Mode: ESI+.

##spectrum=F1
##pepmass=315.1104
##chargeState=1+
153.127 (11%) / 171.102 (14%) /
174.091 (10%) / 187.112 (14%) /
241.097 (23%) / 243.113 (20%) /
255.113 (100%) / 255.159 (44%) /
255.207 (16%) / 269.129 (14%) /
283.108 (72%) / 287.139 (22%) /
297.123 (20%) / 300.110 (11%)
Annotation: Precursor loses C2H8NO4P to 174.091. Small ions: 171.102 C9H15O3+, 153.127 C10H17O+. Elutes at 2.9 min.

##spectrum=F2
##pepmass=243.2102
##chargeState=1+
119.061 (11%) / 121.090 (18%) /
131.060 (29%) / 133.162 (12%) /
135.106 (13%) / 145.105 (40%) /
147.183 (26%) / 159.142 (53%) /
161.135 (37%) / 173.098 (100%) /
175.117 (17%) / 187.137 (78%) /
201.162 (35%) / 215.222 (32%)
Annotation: Best ion formula, uncertain: C18H27+. Another ion of the same compound would help confirm this. Much of the strong signal is not assigned to this ion. Elutes at 5.1 min.

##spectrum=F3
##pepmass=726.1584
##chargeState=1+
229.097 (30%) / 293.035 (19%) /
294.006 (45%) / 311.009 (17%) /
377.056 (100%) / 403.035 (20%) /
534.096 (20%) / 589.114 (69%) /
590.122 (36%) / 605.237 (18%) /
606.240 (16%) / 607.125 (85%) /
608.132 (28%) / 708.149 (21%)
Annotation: Precursor loses H2O to 708.149. Elutes at 2.3 min.

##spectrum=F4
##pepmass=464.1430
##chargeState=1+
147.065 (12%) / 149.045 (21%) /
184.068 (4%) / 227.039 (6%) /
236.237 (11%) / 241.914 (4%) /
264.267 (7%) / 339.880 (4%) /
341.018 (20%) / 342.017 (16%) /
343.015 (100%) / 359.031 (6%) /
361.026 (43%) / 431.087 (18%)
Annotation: Small ions: 149.045 C5H9O5+, 147.065 C6H11O4+. Elutes at 16.3 min.

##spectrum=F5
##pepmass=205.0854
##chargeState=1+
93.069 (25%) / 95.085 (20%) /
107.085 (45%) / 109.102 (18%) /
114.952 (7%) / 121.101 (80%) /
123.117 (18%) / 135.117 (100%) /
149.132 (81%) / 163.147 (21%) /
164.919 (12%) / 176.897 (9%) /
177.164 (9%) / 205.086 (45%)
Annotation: Fragment formulas: 121.101 C9H13+, 107.085 C8H11+, 93.069 C7H9+. The ion is C12H13O3+. Elutes at 9.8 min.

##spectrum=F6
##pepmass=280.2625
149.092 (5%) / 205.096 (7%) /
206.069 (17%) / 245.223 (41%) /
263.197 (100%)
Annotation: The ion is C18H34NO+. A better scan would help confirm this. Much of the strong signal is not assigned to this ion. Elutes at 9.3 min.

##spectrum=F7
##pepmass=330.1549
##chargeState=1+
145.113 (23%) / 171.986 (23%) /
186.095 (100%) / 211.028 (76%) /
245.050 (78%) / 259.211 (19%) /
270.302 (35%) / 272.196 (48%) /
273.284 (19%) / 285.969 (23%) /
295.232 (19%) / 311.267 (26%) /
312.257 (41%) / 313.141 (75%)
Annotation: Not annotated. Elutes at 1.9 min.

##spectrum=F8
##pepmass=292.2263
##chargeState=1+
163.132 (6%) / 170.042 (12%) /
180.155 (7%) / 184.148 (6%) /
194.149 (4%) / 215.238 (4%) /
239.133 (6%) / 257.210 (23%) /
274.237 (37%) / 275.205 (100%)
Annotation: Best ion formula, uncertain: C18H30NO2+. Much of the strong signal is not assigned to this ion. Elutes at 4.2 min.

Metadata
Sample origin: Homo sapiens
Extract: modified Folch chloroform/methanol
Method: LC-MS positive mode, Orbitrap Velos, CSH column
Material: plasma
Title: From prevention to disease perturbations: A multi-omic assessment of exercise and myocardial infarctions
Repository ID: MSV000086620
